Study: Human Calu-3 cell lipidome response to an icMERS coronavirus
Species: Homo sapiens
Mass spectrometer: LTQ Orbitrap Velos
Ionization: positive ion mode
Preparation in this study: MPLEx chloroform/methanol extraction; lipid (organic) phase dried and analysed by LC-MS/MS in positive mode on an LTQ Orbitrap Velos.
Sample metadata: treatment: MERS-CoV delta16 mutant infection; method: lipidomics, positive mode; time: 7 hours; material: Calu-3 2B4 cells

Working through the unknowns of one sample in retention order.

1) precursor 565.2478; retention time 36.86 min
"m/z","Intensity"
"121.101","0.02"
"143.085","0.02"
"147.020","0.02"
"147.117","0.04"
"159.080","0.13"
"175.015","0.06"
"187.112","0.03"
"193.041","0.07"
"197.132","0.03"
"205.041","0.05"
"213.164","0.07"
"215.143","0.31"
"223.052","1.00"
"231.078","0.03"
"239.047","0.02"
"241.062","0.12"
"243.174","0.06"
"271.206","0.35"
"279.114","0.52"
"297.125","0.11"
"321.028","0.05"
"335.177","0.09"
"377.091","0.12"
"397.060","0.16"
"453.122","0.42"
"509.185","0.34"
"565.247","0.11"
Tentative composition C29H43O7P2+.
Assigned peaks: 147.117 = C11H15+ | 159.080 = C11H11O+ | 175.015 = C6H8O4P+ | 213.164 = C16H21+ | 215.143 = C15H19O+ | 223.052 = C11H12O3P+ | 241.062 = C11H14O4P+ | 243.174 = C17H23O+ | 271.206 = C19H27O+ | 279.114 = C15H20O3P+ | 297.125 = C15H22O4P+ | 321.028 = C11H15O7P2+ | 335.177 = C19H28O3P+ | 377.091 = C15H23O7P2+ | 397.060 = C17H19O7P2+ | 453.122 = C21H27O7P2+ | 509.185 = C25H35O7P2+ (loss of C4H8) | 565.247 = C29H43O7P2+ precursor

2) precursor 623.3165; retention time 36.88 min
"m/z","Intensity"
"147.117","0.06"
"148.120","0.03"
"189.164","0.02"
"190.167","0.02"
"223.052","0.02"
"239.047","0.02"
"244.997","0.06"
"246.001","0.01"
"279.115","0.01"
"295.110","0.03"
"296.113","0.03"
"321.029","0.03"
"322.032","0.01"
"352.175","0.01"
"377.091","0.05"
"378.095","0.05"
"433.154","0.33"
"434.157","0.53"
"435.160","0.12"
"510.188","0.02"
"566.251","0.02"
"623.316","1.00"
Tentative composition C33H51O7P2+. What was isolated is the M+2 isotope of that ion.

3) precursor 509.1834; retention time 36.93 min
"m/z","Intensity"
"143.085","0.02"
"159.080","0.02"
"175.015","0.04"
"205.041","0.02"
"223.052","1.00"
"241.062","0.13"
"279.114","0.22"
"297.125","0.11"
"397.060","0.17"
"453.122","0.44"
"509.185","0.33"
Likely metal adduct ion.

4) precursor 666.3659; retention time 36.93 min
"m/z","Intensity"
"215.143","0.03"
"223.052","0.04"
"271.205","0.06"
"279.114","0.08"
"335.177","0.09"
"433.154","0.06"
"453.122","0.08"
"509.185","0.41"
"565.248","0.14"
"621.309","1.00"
Precursor loses C2H7N to 621.309. Formula candidates: C35H58NO7P2+ (100% of fragment height); C29H57NNaO14+ (100% of fragment height).

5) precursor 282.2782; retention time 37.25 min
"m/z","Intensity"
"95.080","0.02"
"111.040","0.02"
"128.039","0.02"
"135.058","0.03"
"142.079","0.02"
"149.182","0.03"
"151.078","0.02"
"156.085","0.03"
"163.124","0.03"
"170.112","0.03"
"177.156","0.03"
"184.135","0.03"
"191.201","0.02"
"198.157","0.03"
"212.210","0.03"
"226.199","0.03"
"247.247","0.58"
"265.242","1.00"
Tentative composition C18H36NO+. This scan alone may not settle the call.

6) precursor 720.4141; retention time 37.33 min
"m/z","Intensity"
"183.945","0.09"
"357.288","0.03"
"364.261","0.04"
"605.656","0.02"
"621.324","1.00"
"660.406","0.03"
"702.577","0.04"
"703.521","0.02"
Formula candidates: C35H62NO14+ (52% of fragment height).

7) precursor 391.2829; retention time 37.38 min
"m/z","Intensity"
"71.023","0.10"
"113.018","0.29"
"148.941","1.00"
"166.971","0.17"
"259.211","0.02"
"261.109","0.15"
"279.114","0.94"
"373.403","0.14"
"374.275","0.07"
Tentative composition C24H39O4+. This scan alone may not settle the call. Some main peaks are unassigned, so the spectrum may be mixed.

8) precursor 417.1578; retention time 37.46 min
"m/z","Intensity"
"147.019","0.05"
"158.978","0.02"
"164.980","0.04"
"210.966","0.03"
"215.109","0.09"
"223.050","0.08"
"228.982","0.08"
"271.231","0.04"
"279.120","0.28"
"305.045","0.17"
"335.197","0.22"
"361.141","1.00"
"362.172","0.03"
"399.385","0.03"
Tentative composition C19H31O6P2+. This scan alone may not settle the call. Some main peaks are unassigned, so the spectrum may be mixed.

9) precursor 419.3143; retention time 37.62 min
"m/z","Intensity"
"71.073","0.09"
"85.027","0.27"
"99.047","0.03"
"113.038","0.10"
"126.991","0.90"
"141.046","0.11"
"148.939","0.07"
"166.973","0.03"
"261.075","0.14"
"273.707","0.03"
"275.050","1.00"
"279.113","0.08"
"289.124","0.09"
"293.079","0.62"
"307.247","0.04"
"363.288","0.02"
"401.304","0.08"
Ion formula C26H43O4+; adduct and structure open. This scan alone may not settle the call. Some main peaks are unassigned, so the spectrum may be mixed.

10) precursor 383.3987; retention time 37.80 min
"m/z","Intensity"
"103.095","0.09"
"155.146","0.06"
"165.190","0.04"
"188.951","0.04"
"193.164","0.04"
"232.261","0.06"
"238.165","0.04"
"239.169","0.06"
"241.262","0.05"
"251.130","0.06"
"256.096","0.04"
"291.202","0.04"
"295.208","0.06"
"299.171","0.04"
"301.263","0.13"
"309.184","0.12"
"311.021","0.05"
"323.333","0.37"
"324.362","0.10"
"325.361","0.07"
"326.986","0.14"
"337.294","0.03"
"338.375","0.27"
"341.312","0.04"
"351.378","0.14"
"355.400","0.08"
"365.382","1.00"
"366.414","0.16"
Tentative composition C24H51N2O+. This scan alone may not settle the call.

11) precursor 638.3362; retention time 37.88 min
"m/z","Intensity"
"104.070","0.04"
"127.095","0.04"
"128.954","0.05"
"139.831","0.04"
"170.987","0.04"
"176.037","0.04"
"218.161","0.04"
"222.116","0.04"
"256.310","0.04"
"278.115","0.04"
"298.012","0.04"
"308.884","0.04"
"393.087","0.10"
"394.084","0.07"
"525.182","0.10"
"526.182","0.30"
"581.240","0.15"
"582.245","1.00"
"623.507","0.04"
Tentative composition C33H54NO7P2+. This ion alone may not settle the call. Some main peaks are unassigned, so the spectrum may be mixed.

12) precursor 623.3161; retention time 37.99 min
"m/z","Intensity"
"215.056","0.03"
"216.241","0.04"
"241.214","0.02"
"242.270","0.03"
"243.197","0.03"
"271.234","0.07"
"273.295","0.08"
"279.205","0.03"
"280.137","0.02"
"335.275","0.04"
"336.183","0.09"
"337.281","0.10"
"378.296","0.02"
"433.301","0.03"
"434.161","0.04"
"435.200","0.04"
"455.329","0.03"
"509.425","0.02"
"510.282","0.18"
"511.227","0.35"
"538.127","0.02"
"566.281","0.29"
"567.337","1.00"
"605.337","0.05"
Tentative composition C33H51O7P2+. What was isolated is the M+2 isotope of that ion.

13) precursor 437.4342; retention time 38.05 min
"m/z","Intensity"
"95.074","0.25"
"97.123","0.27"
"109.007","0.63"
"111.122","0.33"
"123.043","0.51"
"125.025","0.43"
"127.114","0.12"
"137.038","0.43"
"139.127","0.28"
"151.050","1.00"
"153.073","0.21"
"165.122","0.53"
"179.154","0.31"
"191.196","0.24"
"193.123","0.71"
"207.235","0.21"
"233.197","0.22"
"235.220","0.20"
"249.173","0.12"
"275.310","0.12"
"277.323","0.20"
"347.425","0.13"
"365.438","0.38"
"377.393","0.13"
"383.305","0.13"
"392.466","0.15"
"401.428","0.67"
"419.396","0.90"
Ion formula C29H57O2+; adduct and structure open. This scan alone may not settle the call. Some main peaks are unassigned, so the spectrum may be mixed.

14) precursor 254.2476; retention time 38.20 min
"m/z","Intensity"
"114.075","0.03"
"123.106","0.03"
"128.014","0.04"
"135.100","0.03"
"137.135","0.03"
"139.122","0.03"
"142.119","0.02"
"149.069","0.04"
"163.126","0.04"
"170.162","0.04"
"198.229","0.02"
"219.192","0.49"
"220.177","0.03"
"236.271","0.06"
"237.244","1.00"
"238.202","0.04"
Tentative composition C16H32NO+.

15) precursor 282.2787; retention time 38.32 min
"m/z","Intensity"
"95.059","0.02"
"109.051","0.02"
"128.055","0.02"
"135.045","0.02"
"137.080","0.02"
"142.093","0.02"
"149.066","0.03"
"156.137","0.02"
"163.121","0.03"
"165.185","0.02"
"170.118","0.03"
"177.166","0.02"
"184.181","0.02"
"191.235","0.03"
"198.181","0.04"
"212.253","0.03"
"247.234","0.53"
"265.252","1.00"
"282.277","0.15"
Tentative composition C18H36NO+.
Assigned peaks: 265.252 = C18H33O+ (loss of NH3) | 282.277 = C18H36NO+ precursor

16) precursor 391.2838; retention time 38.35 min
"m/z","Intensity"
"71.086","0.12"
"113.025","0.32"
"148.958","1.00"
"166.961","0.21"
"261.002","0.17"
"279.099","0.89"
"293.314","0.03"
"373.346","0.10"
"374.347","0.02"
Tentative composition C24H39O4+. This scan alone may not settle the call. Some main peaks are unassigned, so the spectrum may be mixed.

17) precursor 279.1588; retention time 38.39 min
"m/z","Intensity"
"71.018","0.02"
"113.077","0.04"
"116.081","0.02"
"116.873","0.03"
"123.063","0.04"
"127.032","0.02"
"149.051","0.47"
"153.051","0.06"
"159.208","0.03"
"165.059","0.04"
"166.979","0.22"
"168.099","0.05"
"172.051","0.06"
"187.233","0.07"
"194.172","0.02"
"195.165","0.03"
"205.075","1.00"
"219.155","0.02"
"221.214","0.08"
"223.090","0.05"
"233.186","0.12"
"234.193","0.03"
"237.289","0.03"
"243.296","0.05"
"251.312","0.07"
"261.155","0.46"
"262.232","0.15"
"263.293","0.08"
Tentative composition C16H23O4+. This scan alone may not settle the call. Some main peaks are unassigned, so the spectrum may be mixed.

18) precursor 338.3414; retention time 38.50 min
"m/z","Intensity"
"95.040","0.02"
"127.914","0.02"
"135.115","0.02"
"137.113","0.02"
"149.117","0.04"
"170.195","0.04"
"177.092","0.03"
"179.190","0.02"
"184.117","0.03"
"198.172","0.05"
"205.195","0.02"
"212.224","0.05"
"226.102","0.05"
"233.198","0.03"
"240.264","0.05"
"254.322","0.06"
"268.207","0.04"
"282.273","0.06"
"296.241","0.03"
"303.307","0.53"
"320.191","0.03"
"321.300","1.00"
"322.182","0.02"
Ion formula C22H44NO+; adduct and structure open. This scan alone may not settle the call.

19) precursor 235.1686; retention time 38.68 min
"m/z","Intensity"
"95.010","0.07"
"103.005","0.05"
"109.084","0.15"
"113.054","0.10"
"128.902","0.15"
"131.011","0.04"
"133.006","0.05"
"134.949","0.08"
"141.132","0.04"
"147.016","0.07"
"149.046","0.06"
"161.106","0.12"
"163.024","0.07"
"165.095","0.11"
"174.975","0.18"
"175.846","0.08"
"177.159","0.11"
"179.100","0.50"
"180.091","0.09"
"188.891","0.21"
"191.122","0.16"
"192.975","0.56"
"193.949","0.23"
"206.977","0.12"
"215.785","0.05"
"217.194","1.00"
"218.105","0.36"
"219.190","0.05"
Tentative composition C15H23O2+. This scan alone may not settle the call. Some main peaks are unassigned, so the spectrum may be mixed.
